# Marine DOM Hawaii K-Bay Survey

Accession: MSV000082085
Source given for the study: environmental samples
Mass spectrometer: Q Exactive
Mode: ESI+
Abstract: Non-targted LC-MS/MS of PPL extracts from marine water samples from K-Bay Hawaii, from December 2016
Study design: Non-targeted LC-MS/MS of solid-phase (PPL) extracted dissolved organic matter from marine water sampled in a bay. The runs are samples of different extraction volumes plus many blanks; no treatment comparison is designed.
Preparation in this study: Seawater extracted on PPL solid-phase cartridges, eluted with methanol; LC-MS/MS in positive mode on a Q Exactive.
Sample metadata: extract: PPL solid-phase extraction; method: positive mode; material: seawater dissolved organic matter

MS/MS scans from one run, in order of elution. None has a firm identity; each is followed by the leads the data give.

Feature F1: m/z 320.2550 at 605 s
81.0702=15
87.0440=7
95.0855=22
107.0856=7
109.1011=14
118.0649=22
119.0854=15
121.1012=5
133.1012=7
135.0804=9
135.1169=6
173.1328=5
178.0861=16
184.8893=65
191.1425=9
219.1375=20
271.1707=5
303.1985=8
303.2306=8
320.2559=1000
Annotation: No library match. No confident formula. By mass alone: 119.0854 C9H11+, 118.0649 C8H8N+, 109.1011 C8H13+, 107.0856 C8H11+, 95.0855 C7H11+, 87.0440 C4H7O2+, 81.0702 C6H9+.

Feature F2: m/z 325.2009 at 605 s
111.0440=57 C6H7O2+
115.0389=42 C5H7O3+
153.0546=83 C8H9O3+
181.0495=62 C9H9O4+
191.1068=53 C12H15O2+
209.1173=1000 C12H17O3+
210.1206=177
237.1121=850 C13H17O4+
238.1154=169
251.1283=32
269.1381=197 C14H21O5+
270.1427=47
293.1747=76 C17H25O4+
325.2041=40 C18H29O5+ precursor
Annotation: Ion C18H29O5+, likely [M+H]+ of C18H28O5; structure open.

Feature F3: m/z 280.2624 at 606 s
79.0544=114 C6H7+
81.0700=933 C6H9+
83.0857=591 C6H11+
91.0543=152 C7H7+
93.0701=225 C7H9+
95.0856=1000 C7H11+
97.0650=141 C6H9O+
97.1012=411 C7H13+
100.0756=150 C5H10NO+
105.0698=148 C8H9+
107.0856=206 C8H11+
109.1012=718 C8H13+
111.1167=115 C8H15+
114.0911=155 C6H12NO+
119.0856=228 C9H11+
121.1012=260 C9H13+
123.1168=360 C9H15+
128.1069=113 C7H14NO+
133.1011=341 C10H13+
135.1166=207 C10H15+
137.0963=127 C9H13O+
137.1324=162 C10H17+
147.1170=212 C11H15+
149.1325=192 C11H17+
161.1326=200
163.1484=155 C12H19+
165.1638=132 C12H21+
175.1491=133
196.0606=119
205.1227=124
245.2263=534 C18H29+
246.2310=128
249.1488=201
263.2367=432 C18H31O+
264.2402=181
280.2614=350 C18H34NO+ precursor
Annotation: Probably FA 18:2 amide, C18H33NO, as [M+H]+.

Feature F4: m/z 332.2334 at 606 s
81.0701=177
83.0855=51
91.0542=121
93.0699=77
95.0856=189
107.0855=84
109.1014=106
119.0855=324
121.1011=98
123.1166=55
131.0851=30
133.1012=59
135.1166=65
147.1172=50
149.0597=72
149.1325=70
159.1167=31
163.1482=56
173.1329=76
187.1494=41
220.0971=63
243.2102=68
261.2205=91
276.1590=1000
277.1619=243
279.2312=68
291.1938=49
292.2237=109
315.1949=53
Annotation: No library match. No confident formula. By mass alone: 173.1329 C13H17+, 163.1482 C12H19+, 149.1325 C11H17+, 147.1172 C11H15+, 135.1166 C10H15+, 133.1012 C10H13+, 123.1166 C9H15+, 121.1011 C9H13+, 119.0855 C9H11+, 109.1014 C8H13+, 107.0855 C8H11+, 95.0856 C7H11+, 93.0699 C7H9+, 91.0542 C7H7+, 83.0855 C6H11+, 81.0701 C6H9+.

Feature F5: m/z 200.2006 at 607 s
83.0857=7 C6H11+
85.1013=8 C6H13+
86.0602=5
88.0758=151 C4H10NO+
89.0791=8
95.0857=5
97.1014=6
100.0757=8 C5H10NO+
102.0914=90 C5H12NO+
103.0949=6
116.1071=29 C6H14NO+
130.1226=9 C7H16NO+
200.2008=1000 C12H26NO+ precursor
Annotation: Likely Dodecanamide, CCCCCCCCCCCC(N)=O or a close isomer (C12H25NO, [M+H]+). Class: Fatty Acyls.
Structure candidates for C12H25NO [M+H]+, most likely first: Dodecanamide, CCCCCCCCCCCC(N)=O 0.82; none of these 0.18

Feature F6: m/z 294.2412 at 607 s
79.0544=222 C6H7+
81.0337=145 C5H5O+
81.0701=300 C6H9+
83.0492=109 C5H7O+
83.0858=205 C6H11+
90.9767=834
91.0540=160 C7H7+
93.0699=367 C7H9+
95.0491=260 C6H7O+
95.0858=296 C7H11+
97.1012=143 C7H13+
105.0699=140 C8H9+
107.0855=508 C8H11+
109.1012=277 C8H13+
119.0857=143 C9H11+
121.1009=205 C9H13+
123.1169=121 C9H15+
125.0961=260 C8H13O+
133.1011=268 C10H13+
135.0806=216 C9H11O+
135.1167=203 C10H15+
142.1223=106 C8H16NO+
147.1170=160 C11H15+
149.1326=366 C11H17+
151.1117=350 C10H15O+
153.0910=171 C9H13O2+
158.9642=462
161.1325=217 C12H17+
170.1177=1000 C9H16NO2+
171.1196=182
184.8891=111
226.9512=136
241.1954=106 C18H25+
277.2156=1000 C18H29O2+
278.2185=207
294.2424=113 C18H32NO2+ precursor
Annotation: A weak lead: FA 18:3;O amide, C18H31NO2, [M+H]+.

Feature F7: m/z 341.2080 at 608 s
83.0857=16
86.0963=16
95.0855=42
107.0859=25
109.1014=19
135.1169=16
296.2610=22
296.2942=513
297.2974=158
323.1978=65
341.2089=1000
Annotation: Best ion formula, uncertain: C20H30NaO3+. Another ion of the same compound would help confirm this.

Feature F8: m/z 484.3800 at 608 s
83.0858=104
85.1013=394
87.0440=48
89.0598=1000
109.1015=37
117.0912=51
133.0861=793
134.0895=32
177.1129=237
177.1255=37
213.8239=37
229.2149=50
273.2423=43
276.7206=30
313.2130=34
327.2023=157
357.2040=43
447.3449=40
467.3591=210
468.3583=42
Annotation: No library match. No confident formula. By mass alone: 133.0861 C6H13O3+, 117.0912 C6H13O2+, 89.0598 C4H9O2+, 85.1013 C6H13+, 83.0858 C6H11+. Often a marker: 133.0861 (polyethylene glycol unit), 89.0598 (polyethylene glycol unit); isomers are possible.

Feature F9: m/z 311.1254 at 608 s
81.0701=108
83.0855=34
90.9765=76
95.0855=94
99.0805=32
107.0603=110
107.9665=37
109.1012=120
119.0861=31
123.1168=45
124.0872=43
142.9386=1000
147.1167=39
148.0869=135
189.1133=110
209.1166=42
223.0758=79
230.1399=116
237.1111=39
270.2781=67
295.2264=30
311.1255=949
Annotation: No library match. No confident formula. By mass alone: 148.0869 C8H10N3+, 109.1012 C8H13+, 107.0603 C6H7N2+, 95.0855 C7H11+, 81.0701 C6H9+.

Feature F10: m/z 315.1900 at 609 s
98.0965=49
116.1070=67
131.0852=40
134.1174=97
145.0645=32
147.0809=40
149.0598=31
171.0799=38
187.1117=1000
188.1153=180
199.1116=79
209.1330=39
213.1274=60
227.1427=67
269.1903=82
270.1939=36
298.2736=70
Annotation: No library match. Ranked ion formulas (unconfirmed): C15H27N2O5+ 0.09. By mass alone: 134.1174 C6H16NO2+, 116.1070 C6H14NO+.

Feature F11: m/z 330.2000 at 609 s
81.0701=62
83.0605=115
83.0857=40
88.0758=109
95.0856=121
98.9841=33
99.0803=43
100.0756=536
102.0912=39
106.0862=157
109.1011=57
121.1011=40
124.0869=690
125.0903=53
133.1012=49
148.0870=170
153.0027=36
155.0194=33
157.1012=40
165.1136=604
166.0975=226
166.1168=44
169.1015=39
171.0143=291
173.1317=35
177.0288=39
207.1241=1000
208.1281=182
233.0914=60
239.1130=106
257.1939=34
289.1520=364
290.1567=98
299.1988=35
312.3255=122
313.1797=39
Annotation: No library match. No confident formula. By mass alone: 165.1136 C8H13N4+, 148.0870 C8H10N3+, 124.0869 C6H10N3+, 109.1011 C8H13+, 106.0862 C4H12NO2+, 100.0756 C5H10NO+, 95.0856 C7H11+, 88.0758 C4H10NO+, 83.0605 C4H7N2+, 81.0701 C6H9+.

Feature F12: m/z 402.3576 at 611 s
283.2628=1000 C18H35O2+
284.2661=258
402.3578=228 C23H48NO4+ precursor
Annotation: Likely 2-hexadecanoyloxyethyl-bis(2-hydroxyethyl)-methylazanium, CCCCCCCCCCCCCCCC(=O)OCC[N+](C)(CCO)CCO or a close isomer (C23H48NO4, [M]+).
Structure candidates, most likely first: 2-hexadecanoyloxyethyl-bis(2-hydroxyethyl)-methylazanium, CCCCCCCCCCCCCCCC(=O)OCC[N+](C)(CCO)CCO as [M]+ 0.70; 2-[2-[2-(methylamino)ethoxy]ethoxy]ethyl hexadecanoate, CCCCCCCCCCCCCCCC(=O)OCCOCCOCCNC as [M+H]+ 0.05; none of these 0.25

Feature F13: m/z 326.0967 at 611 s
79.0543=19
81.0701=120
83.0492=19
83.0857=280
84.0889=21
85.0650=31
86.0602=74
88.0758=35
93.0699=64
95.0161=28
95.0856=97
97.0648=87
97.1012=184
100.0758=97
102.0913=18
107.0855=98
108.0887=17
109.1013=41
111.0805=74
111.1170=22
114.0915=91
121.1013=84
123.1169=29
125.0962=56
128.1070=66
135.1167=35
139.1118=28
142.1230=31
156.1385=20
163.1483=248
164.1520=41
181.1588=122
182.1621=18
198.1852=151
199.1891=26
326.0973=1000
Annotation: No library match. Ranked ion formulas (unconfirmed): C9H22NNaO8P+ 0.15; C16H21ClNO2S+ 0.08. By mass alone: 128.1070 C7H14NO+, 125.0962 C8H13O+, 123.1169 C9H15+, 121.1013 C9H13+, 114.0915 C6H12NO+, 111.1170 C8H15+, 111.0805 C7H11O+, 109.1013 C8H13+, 107.0855 C8H11+, 102.0913 C5H12NO+, 100.0758 C5H10NO+, 97.1012 C7H13+, 97.0648 C6H9O+, 95.0856 C7H11+, 93.0699 C7H9+, 88.0758 C4H10NO+, 86.0602 C4H8NO+, 85.0650 C5H9O+, 83.0857 C6H11+, 83.0492 C5H7O+, 81.0701 C6H9+, 79.0543 C6H7+.

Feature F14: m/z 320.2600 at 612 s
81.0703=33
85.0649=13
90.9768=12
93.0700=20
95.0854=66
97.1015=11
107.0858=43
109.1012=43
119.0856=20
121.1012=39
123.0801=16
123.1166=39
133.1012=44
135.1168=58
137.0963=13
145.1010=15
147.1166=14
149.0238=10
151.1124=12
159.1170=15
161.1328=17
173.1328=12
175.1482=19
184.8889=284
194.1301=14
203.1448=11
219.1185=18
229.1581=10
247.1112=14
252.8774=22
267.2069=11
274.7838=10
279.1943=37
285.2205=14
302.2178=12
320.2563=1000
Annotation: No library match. No confident formula. By mass alone: 161.1328 C12H17+, 159.1170 C12H15+, 145.1010 C11H13+, 135.1168 C10H15+, 133.1012 C10H13+, 123.1166 C9H15+, 121.1012 C9H13+, 119.0856 C9H11+, 109.1012 C8H13+, 107.0858 C8H11+, 95.0854 C7H11+, 93.0700 C7H9+, 81.0703 C6H9+.

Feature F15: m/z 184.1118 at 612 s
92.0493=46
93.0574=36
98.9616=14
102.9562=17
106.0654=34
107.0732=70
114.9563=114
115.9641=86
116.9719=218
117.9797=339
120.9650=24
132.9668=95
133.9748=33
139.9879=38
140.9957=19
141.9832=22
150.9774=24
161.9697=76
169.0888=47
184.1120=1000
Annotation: Reads as inorganic or metal-containing ion.

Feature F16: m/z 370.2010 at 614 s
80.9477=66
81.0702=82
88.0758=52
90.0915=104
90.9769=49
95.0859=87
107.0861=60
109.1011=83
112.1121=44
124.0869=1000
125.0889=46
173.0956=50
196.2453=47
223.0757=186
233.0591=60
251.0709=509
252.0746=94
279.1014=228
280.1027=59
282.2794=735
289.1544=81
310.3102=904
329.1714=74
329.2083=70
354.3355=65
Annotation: Best ion formula, uncertain: C22H28NO4+. A better scan would help confirm this. Some main peaks are unassigned, so the spectrum may be mixed.
